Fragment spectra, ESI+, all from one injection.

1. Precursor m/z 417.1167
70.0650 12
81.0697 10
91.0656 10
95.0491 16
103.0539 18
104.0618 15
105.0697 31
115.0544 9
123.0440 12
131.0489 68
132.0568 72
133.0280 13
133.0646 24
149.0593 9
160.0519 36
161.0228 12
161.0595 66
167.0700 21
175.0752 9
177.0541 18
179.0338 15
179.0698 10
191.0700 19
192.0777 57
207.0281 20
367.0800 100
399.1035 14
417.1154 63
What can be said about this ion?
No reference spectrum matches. Formula: undetermined. Low-mass fragments fit 123.0440 C7H7O2+, 115.0544 C9H7+, 105.0697 C8H9+, 103.0539 C8H7+, 95.0491 C6H7O+, 81.0697 C6H9+, 70.0650 C4H8N+. Eluted at 323 s.

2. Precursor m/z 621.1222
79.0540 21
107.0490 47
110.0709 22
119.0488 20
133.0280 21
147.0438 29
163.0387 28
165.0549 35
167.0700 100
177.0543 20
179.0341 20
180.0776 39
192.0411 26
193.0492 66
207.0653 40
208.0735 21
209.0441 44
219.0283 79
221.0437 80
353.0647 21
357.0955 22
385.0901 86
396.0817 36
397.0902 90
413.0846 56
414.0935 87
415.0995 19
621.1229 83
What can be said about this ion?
Best ion formula, uncertain: C31H25O14+. Eluted at 322 s.
Peak formulas, by exact mass: 621.1229 C31H25O14+ precursor; 414.0935 C21H18O9+•; 413.0846 C21H17O9+; 397.0902 C21H17O8+; 385.0901 C20H17O8+; 357.0955 C19H17O7+; 353.0647 C19H13O7+; 221.0437 C11H9O5+; 219.0283 C11H7O5+; 209.0441 C10H9O5+; 208.0735 C11H12O4+•; 207.0653 C11H11O4+; 193.0492 C10H9O4+; 192.0411 C10H8O4+•; 180.0776 C10H12O3+•; 179.0341 C9H7O4+; 177.0543 C10H9O3+; 167.0700 C9H11O3+; 165.0549 C9H9O3+; 163.0387 C9H7O3+; 147.0438 C9H7O2+; 133.0280 C8H5O2+; 119.0488 C8H7O+; 107.0490 C7H7O+; 79.0540 C6H7+

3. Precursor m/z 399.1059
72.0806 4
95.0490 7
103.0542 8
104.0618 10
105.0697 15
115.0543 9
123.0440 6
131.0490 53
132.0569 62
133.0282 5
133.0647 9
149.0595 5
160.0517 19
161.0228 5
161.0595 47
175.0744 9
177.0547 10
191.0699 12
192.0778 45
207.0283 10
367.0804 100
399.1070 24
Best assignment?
Best ion formula, uncertain: C21H19O8+. Eluted at 296 s.
Peak formulas, by exact mass: 399.1070 C21H19O8+ precursor; 367.0804 C20H15O7+ (loss of CH4O); 207.0283 C10H7O5+ (loss of C11H12O3); 192.0778 C11H12O3+•; 191.0699 C11H11O3+; 177.0547 C10H9O3+; 175.0744 C11H11O2+; 161.0595 C10H9O2+; 161.0228 C9H5O3+; 160.0517 C10H8O2+•; 149.0595 C9H9O2+; 133.0647 C9H9O+; 133.0282 C8H5O2+; 132.0569 C9H8O+•; 131.0490 C9H7O+; 123.0440 C7H7O2+; 115.0543 C9H7+; 105.0697 C8H9+; 103.0542 C8H7+; 95.0490 C6H7O+
Chance of each structure for C21H20O9 [M+H-H2O]+: Cleomiscosin C, COc1cc(C2Oc3c(OC)cc4ccc(=O)oc4c3OC2CO)cc(OC)c1O, p=0.20; other, p=0.80

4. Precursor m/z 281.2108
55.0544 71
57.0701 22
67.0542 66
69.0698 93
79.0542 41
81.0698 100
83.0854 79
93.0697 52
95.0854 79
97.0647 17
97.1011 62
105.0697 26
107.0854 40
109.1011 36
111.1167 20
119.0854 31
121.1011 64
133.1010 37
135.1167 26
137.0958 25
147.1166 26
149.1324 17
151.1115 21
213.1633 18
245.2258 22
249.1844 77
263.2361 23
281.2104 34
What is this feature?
A weak lead: FA 16:2;O2 methyl ester, C17H30O4, [M+H-H2O]+. Eluted at 370 s.
Peak formulas, by exact mass: 281.2104 C17H29O3+ precursor; 249.1844 C16H25O2+ (loss of CH4O); 213.1633 C16H21+ (loss of CH8O3); 151.1115 C10H15O+ (loss of C7H14O2); 149.1324 C11H17+ (loss of C6H12O3); 147.1166 C11H15+ (loss of C6H14O3); 137.0958 C9H13O+ (loss of C8H16O2); 135.1167 C10H15+ (loss of C7H14O3); 133.1010 C10H13+ (loss of C7H16O3); 121.1011 C9H13+ (loss of C8H16O3); 119.0854 C9H11+ (loss of C8H18O3); 111.1167 C8H15+ (loss of C9H14O3); 109.1011 C8H13+ (loss of C9H16O3); 107.0854 C8H11+ (loss of C9H18O3); 105.0697 C8H9+ (loss of C9H20O3); 97.1011 C7H13+ (loss of C10H16O3); 97.0647 C6H9O+ (loss of C11H20O2); 95.0854 C7H11+ (loss of C10H18O3); 93.0697 C7H9+ (loss of C10H20O3); 83.0854 C6H11+ (loss of C11H18O3); 81.0698 C6H9+; 79.0542 C6H7+; 69.0698 C5H9+; 67.0542 C5H7+; 57.0701 C4H9+; 55.0544 C4H7+

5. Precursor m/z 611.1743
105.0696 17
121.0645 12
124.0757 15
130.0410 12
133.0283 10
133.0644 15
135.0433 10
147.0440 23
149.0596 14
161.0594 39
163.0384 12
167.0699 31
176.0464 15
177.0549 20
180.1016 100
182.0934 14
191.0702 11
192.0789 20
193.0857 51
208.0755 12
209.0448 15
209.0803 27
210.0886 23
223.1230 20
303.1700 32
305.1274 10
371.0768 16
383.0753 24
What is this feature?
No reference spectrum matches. Formula: undetermined. Low-mass fragments fit 124.0757 C7H10NO+, 121.0645 C8H9O+, 105.0696 C8H9+. Eluted at 313 s.

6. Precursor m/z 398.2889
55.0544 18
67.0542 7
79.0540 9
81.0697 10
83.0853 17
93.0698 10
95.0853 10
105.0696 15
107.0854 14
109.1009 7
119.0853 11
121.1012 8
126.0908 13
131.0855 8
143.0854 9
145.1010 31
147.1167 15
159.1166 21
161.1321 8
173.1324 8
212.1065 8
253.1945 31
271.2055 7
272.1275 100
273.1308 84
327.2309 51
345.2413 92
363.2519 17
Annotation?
C22H40NO5+; most likely C22H36O5 as [M+NH4]+. No structure assigned. Class: Steroids and steroid derivatives. Eluted at 336 s.
Peak formulas, by exact mass: 363.2519 C22H35O4+ (loss of H2O + NH3); 345.2413 C22H33O3+ (loss of 2 H2O + NH3); 327.2309 C22H31O2+ (loss of H9NO3); 271.2055 C19H27O+ (loss of C3H13NO4); 253.1945 C19H25+ (loss of C3H15NO5); 212.1065 C14H14NO+ (loss of C8H26O4); 173.1324 C13H17+; 161.1321 C12H17+; 159.1166 C12H15+; 147.1167 C11H15+; 145.1010 C11H13+; 143.0854 C11H11+; 131.0855 C10H11+; 121.1012 C9H13+; 119.0853 C9H11+; 109.1009 C8H13+; 107.0854 C8H11+; 105.0696 C8H9+; 95.0853 C7H11+; 93.0698 C7H9+; 83.0853 C6H11+; 81.0697 C6H9+; 79.0540 C6H7+; 67.0542 C5H7+; 55.0544 C4H7+
Chance of each structure for C22H36O5 [M+NH4]+: Bisnorcholic acid, CC(C(=O)O)C1CCC2C3C(O)CC4CC(O)CCC4(C)C3CC(O)C12C, p=0.40; Dinoravicholic acid, CC(C(=O)O)C1C(O)CC2C3C(O)CC4CC(O)CCC4(C)C3CCC21C, p=0.08; Dinorhyocholic acid, CC(C(=O)O)C1CCC2C3C(O)C(O)C4CC(O)CCC4(C)C3CCC12C, p=0.05; other, p=0.47

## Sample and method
Organism: Mus musculus
Acquired on: Q Exactive
Material: feces
Extract: 70% methanol
Genotype: Baat knockout
Data set: BAAT knockout mouse metabolome
